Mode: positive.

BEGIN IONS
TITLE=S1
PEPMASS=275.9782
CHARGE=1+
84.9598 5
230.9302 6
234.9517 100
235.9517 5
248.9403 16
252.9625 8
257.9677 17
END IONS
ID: Reads as inorganic or metal-containing ion. It comes off at 1.4 min.

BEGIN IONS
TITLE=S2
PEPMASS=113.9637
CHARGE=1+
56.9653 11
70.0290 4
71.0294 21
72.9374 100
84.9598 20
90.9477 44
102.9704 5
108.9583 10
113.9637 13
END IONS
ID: Likely iron adduct ion: FeC2H4NO+. It comes off at 1.4 min.

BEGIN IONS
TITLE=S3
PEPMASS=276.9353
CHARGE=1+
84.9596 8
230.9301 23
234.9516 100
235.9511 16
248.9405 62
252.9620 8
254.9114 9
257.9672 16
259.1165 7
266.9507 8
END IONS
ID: Reads as inorganic or metal-containing ion. It comes off at 1.4 min.

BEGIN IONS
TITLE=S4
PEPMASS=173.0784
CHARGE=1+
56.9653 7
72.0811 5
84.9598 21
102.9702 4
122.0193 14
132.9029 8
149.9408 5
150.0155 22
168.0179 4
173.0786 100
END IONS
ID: No formula scored well. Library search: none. It comes off at 1.4 min.

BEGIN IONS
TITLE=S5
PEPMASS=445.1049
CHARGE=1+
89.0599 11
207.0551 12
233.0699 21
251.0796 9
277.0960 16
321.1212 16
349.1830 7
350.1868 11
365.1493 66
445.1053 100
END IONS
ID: Neutral losses: SO3 to 365.1493. Fragments with one fitting formula: 89.0599 C4H9O2+. Possible markers: 89.0599 (polyethylene glycol unit). No formula scored well. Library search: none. It comes off at 1.4 min.

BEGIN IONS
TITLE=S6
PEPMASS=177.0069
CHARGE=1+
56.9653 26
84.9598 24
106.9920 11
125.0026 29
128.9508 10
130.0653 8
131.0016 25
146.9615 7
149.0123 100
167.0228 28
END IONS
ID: Likely calcium adduct ion: CaC4H9O5+. It comes off at 1.4 min.

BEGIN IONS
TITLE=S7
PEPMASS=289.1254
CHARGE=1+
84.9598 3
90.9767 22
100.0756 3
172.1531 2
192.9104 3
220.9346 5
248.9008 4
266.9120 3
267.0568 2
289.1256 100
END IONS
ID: Ion formula probably C11H22NaO7+. Another ion of the same compound would help confirm this. It comes off at 1.4 min.

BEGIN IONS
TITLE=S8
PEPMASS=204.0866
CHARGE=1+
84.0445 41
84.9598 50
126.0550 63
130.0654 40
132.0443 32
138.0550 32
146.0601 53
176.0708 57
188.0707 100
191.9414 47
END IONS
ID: The ion is C8H14NO5+. Some main peaks are unassigned, so the spectrum may be mixed. It comes off at 1.4 min.

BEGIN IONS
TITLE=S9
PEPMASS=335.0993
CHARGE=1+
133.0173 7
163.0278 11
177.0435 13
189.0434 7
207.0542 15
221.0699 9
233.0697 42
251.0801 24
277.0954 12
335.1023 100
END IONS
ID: Reads as metal adduct ion. It comes off at 1.4 min.

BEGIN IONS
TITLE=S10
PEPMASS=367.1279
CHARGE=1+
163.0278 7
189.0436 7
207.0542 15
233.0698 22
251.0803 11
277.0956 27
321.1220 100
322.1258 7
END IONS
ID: Neutral losses: CH2O2 to 321.1220. Ranked ion formulas (unconfirmed): C12H23N4O7S+, score 0.25. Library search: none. It comes off at 1.4 min.

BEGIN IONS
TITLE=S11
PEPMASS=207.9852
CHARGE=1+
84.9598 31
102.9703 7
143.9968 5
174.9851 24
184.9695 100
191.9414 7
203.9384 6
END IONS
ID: Reads as inorganic or metal-containing ion. It comes off at 1.5 min.

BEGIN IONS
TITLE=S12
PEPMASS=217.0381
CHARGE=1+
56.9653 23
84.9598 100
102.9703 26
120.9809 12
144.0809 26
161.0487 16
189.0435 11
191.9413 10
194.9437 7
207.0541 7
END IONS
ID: Likely calcium adduct ion: CaC7H13O5+. It comes off at 1.6 min.

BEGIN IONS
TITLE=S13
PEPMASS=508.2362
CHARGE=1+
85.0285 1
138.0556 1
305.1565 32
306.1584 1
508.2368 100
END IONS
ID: Ion C20H39NNaO12+, likely [M+Na]+ of C20H39NO12; structure open. A better scan would help confirm this. It comes off at 1.7 min.
Candidates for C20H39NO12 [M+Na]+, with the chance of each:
  0.17 CC(=O)NC1C(OCCOCCOCCOCCOCCOCCO)OC(CO)C(O)C1O (in silico)
  0.83 other
Peak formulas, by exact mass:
  85.0285 C4H5O2+
  138.0556 C7H8NO2+
  305.1565 C12H26NaO7+
  508.2368 C20H39NNaO12+ precursor

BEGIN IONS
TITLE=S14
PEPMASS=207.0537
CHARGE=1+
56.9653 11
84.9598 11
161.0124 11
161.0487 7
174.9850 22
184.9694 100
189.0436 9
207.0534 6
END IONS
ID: Likely calcium adduct ion: CaC6H15O5+. It comes off at 1.7 min.

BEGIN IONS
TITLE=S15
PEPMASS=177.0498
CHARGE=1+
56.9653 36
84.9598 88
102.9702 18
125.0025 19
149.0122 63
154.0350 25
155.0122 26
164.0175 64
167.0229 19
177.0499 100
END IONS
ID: No formula scored well. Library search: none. It comes off at 1.7 min.

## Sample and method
Organism or sample type: Homo sapiens
Instrument: Q Exactive
Study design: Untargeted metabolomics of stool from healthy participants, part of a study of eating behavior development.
Material: stool
Method: C18 RP-UHPLC, Q Exactive, positive mode
Clinical group: healthy
Extract: ethanol-water (9:1)
Data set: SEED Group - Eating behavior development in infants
